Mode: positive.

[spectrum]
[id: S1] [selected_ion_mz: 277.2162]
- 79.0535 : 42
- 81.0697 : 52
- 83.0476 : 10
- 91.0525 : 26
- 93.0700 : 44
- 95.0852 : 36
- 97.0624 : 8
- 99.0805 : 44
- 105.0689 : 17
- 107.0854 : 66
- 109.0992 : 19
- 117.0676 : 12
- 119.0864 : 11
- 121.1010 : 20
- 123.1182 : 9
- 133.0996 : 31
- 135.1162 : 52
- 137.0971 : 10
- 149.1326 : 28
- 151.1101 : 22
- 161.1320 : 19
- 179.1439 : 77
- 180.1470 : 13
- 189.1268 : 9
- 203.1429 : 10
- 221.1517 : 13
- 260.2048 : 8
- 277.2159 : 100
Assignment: The ion is C18H29O2+. Confidence 1.00. Retention 325 s.
Assigned peaks: 79.0535 = C6H7+; 81.0697 = C6H9+; 93.0700 = C7H9+; 95.0852 = C7H11+; 99.0805 = C6H11O+; 105.0689 = C8H9+; 107.0854 = C8H11+; 121.1010 = C9H13+; 135.1162 = C10H15+; 149.1326 = C11H17+; 161.1320 = C12H17+; 189.1268 = C13H17O+; 203.1429 = C14H19O+; 277.2159 = precursor

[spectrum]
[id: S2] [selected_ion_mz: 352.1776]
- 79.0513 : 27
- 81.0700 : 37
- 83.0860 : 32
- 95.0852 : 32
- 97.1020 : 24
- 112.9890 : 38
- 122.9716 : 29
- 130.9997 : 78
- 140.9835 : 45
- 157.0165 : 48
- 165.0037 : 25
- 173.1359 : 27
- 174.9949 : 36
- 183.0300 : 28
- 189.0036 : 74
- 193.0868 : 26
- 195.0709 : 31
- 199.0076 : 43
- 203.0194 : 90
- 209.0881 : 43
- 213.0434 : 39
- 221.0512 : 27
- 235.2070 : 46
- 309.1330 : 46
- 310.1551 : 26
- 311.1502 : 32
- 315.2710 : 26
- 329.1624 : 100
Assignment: Low-mass fragments fit 95.0852 C7H11+, 81.0700 C6H9+. Formula: undetermined. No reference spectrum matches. Retention 402 s.

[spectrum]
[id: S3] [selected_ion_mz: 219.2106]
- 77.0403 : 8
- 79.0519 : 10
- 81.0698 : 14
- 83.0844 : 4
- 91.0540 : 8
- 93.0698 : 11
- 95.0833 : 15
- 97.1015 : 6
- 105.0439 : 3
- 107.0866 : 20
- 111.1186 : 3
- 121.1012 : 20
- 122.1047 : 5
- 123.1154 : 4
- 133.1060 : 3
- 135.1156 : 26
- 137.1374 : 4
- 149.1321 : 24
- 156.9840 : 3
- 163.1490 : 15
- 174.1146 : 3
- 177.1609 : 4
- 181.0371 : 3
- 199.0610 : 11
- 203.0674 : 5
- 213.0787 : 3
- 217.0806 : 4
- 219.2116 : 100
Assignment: The ion is C16H27+. A better scan would help confirm this. Retention 309 s.

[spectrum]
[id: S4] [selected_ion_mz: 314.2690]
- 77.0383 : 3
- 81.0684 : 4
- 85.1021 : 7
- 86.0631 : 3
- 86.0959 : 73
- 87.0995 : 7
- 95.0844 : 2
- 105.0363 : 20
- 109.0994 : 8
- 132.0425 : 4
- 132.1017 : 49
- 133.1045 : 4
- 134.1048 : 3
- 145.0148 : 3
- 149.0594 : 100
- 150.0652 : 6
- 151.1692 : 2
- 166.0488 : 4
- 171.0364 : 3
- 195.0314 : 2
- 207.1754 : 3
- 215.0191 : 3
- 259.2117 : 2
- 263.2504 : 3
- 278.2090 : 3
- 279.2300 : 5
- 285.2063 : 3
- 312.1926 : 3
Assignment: C18H36NO3+; most likely C18H35NO3 as [M+H]+. No structure assigned. Confidence 0.95. Retention 346 s.
Assigned peaks: 86.0959 = C5H12N+; 132.1017 = C6H14NO2+
Ranked candidates for C18H35NO3 [M+H]+: 2-(dodecanoylamino)-4-methylpentanoic acid, CCCCCCCCCCCC(=O)NC(CC(C)C)C(=O)O 13%; none of these 87%

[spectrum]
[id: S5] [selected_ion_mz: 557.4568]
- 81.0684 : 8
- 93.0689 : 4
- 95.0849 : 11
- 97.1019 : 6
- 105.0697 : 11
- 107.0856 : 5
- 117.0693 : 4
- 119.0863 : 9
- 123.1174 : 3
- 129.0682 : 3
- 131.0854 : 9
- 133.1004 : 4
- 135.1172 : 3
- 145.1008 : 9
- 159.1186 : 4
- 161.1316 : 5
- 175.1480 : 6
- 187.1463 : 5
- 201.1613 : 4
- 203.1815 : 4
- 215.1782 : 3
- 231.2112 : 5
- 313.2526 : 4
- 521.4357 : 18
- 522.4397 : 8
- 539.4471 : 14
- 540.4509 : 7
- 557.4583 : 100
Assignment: The ion is C36H61O4+. A better scan would help confirm this. Confidence 0.90. Retention 315 s.
Assigned peaks: 93.0689 = C7H9+; 95.0849 = C7H11+; 97.1019 = C7H13+; 105.0697 = C8H9+; 107.0856 = C8H11+; 117.0693 = C9H9+; 123.1174 = C9H15+; 131.0854 = C10H11+; 133.1004 = C10H13+; 135.1172 = C10H15+; 145.1008 = C11H13+; 161.1316 = C12H17+; 175.1480 = C13H19+; 215.1782 = C16H23+; 313.2526 = C22H33O+; 521.4357 = C36H57O2+; 540.4509 = C36H60O3+•; 557.4583 = precursor

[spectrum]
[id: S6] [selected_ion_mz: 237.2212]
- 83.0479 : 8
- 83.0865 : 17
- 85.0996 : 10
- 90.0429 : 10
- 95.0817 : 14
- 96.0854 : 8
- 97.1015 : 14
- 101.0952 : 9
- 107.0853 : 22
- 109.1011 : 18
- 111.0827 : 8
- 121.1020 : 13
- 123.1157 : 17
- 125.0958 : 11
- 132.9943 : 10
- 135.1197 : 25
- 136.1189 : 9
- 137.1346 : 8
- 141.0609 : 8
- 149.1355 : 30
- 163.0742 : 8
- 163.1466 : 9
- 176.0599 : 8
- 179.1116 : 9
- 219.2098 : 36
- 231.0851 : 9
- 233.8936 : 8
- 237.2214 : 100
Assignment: The ion is C16H29O+. Retention 401 s.

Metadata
Organism or sample type: Homo sapiens
Instrument: maXis
Sample: material: stool; recent antibiotic use: <6 months; extract: ethanol extraction
Dataset: CMI - UVA Fecal Metabolomics 10.11.2018
Tags: CMI, GNPS, Fecal, Metabolomics
Accession: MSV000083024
